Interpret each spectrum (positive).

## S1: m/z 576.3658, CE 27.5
60.0817 12 C3H10N+
71.0738 3
86.0971 41 C5H12N+
104.1074 87 C5H14NO+
124.9999 19 C2H6O4P+
184.0733 100 C5H15NO4P+
558.3555 5 C29H53NO7P+
576.3660 64 C29H55NO8P+ precursor
Interpretation: Likely formula C29H54NO8P ([M+H]+, ion C29H55NO8P+). Class: Glycerophospholipids.
Structure candidates for C29H54NO8P [M+H]+, most likely first: CCCCCc1cc(C)c(CCCCCCCCCCC(=O)OC(CO)COP(=O)([O-])OCC[N+](C)(C)C)o1 (in silico): 0.06; CCCCCc1cc(C)c(CCCCCCCCCCC(=O)OCC(O)COP(=O)([O-])OCC[N+](C)(C)C)o1 (in silico): 0.05; other: 0.89

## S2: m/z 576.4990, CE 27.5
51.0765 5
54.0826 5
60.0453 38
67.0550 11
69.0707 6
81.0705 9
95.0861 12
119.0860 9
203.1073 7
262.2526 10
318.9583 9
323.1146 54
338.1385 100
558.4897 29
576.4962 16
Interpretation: Ion formula probably C36H66NO4+.

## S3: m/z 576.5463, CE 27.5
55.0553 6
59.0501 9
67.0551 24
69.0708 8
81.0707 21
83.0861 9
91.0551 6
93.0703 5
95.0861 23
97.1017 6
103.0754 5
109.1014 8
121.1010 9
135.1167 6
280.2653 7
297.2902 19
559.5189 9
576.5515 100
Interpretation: Losses from the precursor: NH3 to 559.5189. Small ions: 135.1167 C10H15+, 121.1010 C9H13+, 109.1014 C8H13+, 103.0754 C5H11O2+, 97.1017 C7H13+, 95.0861 C7H11+, 93.0703 C7H9+, 83.0861 C6H11+.

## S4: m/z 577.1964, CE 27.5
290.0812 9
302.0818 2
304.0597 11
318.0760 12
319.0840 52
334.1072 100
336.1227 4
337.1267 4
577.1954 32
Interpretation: Tentative formulas, best first: C34H29N2O7+, score 0.13; C26H33N4O9S+, score 0.10.

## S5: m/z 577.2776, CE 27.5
67.0552 31 C5H7+
79.0550 26 C6H7+
81.0706 31 C6H9+
91.0547 17 C7H7+
93.0705 42 C7H9+
95.0861 44 C7H11+
98.9847 81 H4O4P+
107.0860 38 C8H11+
121.1015 31 C9H13+
131.0855 20 C10H11+
135.1172 21 C10H15+
145.1019 16 C11H13+
149.1323 22 C11H17+
155.0104 100 C3H8O5P+
243.2106 46 C18H27+
261.2214 56 C18H29O+
317.0628 27 C9H18O10P+
335.2584 88 C21H35O3+
Interpretation: Ion formula probably C27H46O11P+.

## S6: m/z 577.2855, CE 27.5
53.0395 3
69.0343 3
81.0341 8 C5H5O+
85.0290 6 C4H5O2+
97.0290 5 C5H5O2+
99.0446 100 C5H7O2+
109.0288 4
117.0550 8 C5H9O3+
127.0392 4 C6H7O3+
243.0867 3
261.0968 13 C11H17O7+
334.1060 3
336.1228 5
337.1274 4
338.1338 3
352.1535 4
353.1563 7
423.1499 3
Interpretation: Ion formula probably C27H45O13+.

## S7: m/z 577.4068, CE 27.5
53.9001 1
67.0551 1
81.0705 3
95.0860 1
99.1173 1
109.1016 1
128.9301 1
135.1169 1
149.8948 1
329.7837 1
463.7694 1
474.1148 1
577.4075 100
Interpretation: Small ions: 135.1169 C10H15+, 109.1016 C8H13+, 99.1173 C7H15+, 95.0860 C7H11+, 81.0705 C6H9+. Tentative formulas, best first: C38H57O2S+, score 0.12; C32H58NaO7+, score 0.08.

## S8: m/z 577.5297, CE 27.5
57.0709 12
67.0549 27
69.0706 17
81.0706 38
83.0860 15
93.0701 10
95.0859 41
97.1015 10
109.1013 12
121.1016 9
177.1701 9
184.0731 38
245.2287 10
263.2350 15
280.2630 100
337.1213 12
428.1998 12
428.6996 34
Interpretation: Small ions: 121.1016 C9H13+, 109.1013 C8H13+, 97.1015 C7H13+, 95.0859 C7H11+, 93.0701 C7H9+, 83.0860 C6H11+, 81.0706 C6H9+, 69.0706 C5H9+, 67.0549 C5H7+. Tentative formulas, best first: C36H69N2O3+, score 0.48.

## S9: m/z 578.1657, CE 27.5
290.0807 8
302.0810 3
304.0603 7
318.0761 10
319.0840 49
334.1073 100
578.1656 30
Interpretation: Tentative formulas, best first: C30H28NO11+, score 0.64. Assuming C30H28NO11+: assigned ions: 334.1073 C20H16NO4+, 318.0761 C19H12NO4+, 304.0603 C18H10NO4+, 290.0807 C18H12NO3+.

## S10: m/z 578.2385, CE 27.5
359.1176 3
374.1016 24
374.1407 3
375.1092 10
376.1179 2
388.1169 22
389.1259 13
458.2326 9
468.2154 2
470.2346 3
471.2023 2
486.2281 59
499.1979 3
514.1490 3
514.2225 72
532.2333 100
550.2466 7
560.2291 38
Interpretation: Losses from the precursor: H2O to 560.2291, CH2O2 to 532.2333, CH2O2 + H2O to 514.2225.

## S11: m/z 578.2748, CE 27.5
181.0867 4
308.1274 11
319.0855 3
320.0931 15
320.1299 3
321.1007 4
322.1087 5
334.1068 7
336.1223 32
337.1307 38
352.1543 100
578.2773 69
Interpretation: Tentative formulas, best first: C33H40NO8+, score 0.73. Assuming C33H40NO8+: fragments: 352.1543 C21H22NO4+, 336.1223 C20H18NO4+, 334.1068 C20H16NO4+, 322.1087 C19H16NO4+, 320.0931 C19H14NO4+, 308.1274 C19H18NO3+.

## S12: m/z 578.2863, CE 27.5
72.0452 49 C3H6NO+
135.0806 44 C9H11O+
135.0918 24 C8H11N2+
146.0812 11 C6H12NO3+
161.0711 4
161.1075 9 C10H13N2+
173.0964 22 C12H13O+
191.1076 5 C12H15O2+
209.1171 13 C12H17O3+
320.0915 5 C19H14NO4+
334.1079 5 C20H16NO4+
336.1243 4
339.1707 17 C20H23N2O3+
365.1499 4 C21H21N2O4+
410.2074 100 C23H28N3O4+
546.1268 2
560.2749 8 C32H38N3O6+
578.2872 26 C32H40N3O7+ precursor
Interpretation: Ion formula probably C32H40N3O7+.

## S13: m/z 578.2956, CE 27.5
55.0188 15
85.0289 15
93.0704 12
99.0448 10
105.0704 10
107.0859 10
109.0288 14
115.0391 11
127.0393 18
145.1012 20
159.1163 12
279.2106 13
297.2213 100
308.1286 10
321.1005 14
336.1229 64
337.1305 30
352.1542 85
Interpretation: Small ions: 159.1163 C12H15+, 145.1012 C11H13+, 127.0393 C6H7O3+, 115.0391 C5H7O3+, 109.0288 C6H5O2+, 107.0859 C8H11+, 105.0704 C8H9+, 99.0448 C5H7O2+, 93.0704 C7H9+, 85.0289 C4H5O2+.

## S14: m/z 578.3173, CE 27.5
69.0706 10 C5H9+
73.0292 11 C3H5O2+
81.0342 22 C5H5O+
81.0704 11 C6H9+
97.0652 10 C6H9O+
99.0446 100 C5H7O2+
107.0857 13 C8H11+
109.0288 28 C6H5O2+
127.0393 39 C6H7O3+
135.1171 68 C10H15+
153.1274 45 C10H17O+
217.1439 73 C11H21O4+
243.0858 22 C11H15O6+
319.0852 10
334.1066 28
336.1274 10
423.2010 65
441.2137 30
Interpretation: Ion formula probably C27H48NO12+.

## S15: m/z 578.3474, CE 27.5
186.0546 10 C11H8NO2+
290.0814 4 C18H12NO3+
307.0815 8
308.0908 10 C18H14NO4+
310.0708 2
325.0943 20 C18H15NO5+•
340.1179 100 C19H18NO5+
578.3472 67 C35H48NO6+ precursor
Interpretation: Likely formula C35H47NO6 ([M+H]+, ion C35H48NO6+).

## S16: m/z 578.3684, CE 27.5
85.0291 5 C4H5O2+
91.0546 2
93.0704 6 C7H9+
103.0547 3
121.0650 100 C8H9O+
399.2896 3
Interpretation: Ion formula probably C32H52NO8+.

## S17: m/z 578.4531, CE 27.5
67.0550 4
95.0860 4 C7H11+
109.1015 10 C8H13+
154.1226 100 C9H16NO+
171.1485 4 C9H19N2O+
195.1858 4 C12H23N2+
196.1696 69 C12H22NO+
210.1852 12 C13H24NO+
213.1960 11 C12H25N2O+
331.2732 23 C21H35N2O+
332.2574 10 C21H34NO2+
348.2552 4
349.2849 83 C21H37N2O2+
363.3004 12 C22H39N2O2+
366.3061 5
383.2903 4 C21H39N2O4+
560.4373 7
578.4545 62 C33H60N3O5+ precursor
Interpretation: Ion formula probably C33H60N3O5+.

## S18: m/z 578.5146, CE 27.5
52.0078 8
59.0101 7
60.0453 56 C2H6NO+
67.0551 21 C5H7+
69.0709 10
81.0705 16 C6H9+
95.0861 21 C7H11+
109.1023 11
121.1015 13 C9H13+
256.9233 10
262.2524 16 C18H32N+
321.2609 10
340.1190 21
560.5075 100
578.5128 56 C36H68NO4+ precursor
Interpretation: Ion formula probably C36H68NO4+.

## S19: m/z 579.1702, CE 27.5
71.0500 3
85.0291 4
271.0600 100 C15H11O5+
433.1127 24 C21H21O10+
579.1686 2 C27H31O14+ precursor
Interpretation: [M+H]+ of C27H30O14; a weak lead is Rhoifolin, CC1OC(OC2C(Oc3cc(O)c4c(=O)cc(-c5ccc(O)cc5)oc4c3)OC(CO)C(O)C2O)C(O)C(O)C1O or something close to it.

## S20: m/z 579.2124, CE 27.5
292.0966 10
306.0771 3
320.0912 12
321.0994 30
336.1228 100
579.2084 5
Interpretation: Tentative formulas, best first: C34H31N2O7+, score 0.22.

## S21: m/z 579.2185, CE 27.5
118.0655 3
144.0811 7 C10H10N+
146.0602 35 C9H8NO+
159.0918 5 C10H11N2+
188.0707 100 C11H10NO2+
205.0971 38 C11H13N2O2+
Interpretation: Ion formula probably C27H35N2O12+.

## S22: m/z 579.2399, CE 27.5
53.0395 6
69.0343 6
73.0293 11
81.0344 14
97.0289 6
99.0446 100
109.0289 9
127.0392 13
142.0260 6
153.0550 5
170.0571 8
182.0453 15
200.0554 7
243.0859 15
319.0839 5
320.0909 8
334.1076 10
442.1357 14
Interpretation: Small ions: 153.0550 C8H9O3+, 127.0392 C6H7O3+, 109.0289 C6H5O2+, 99.0446 C5H7O2+, 97.0289 C5H5O2+.

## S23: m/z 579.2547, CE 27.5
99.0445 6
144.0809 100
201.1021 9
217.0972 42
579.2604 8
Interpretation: Small ions: 144.0809 C10H10N+, 99.0445 C5H7O2+. Tentative formulas, best first: C28H39N2O11+, score 0.33.

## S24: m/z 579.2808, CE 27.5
81.0710 3
84.9419 2
93.0705 3
95.0863 2
121.1014 2
181.9850 2
249.0041 4
336.1251 2
353.2224 3
353.2658 95 C19H38NaO4+
561.2673 3
579.2802 100 C25H48NaO11S+ precursor
Interpretation: Tentatively the lipid SQMG 16:0 (C25H48O11S, [M+Na]+).

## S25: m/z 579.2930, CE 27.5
55.0552 9 C4H7+
67.0551 39 C5H7+
69.0708 15 C5H9+
79.0550 10 C6H7+
81.0343 10 C5H5O+
81.0706 47 C6H9+
83.0862 11 C6H11+
93.0704 16 C7H9+
95.0861 46 C7H11+
98.9847 82 H4O4P+
107.0859 11 C8H11+
109.1016 23 C8H13+
121.1013 11 C9H13+
155.0105 100 C3H8O5P+
263.2369 21 C18H31O+
317.0638 16 C9H18O10P+
337.2737 79 C21H37O3+
561.2816 17 C27H46O10P+
Interpretation: Ion formula probably C27H48O11P+. Class: Glycerophospholipids.

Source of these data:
Organism listed for the study: Coptis chinensis
Mass spectrometer: Q Exactive
Project: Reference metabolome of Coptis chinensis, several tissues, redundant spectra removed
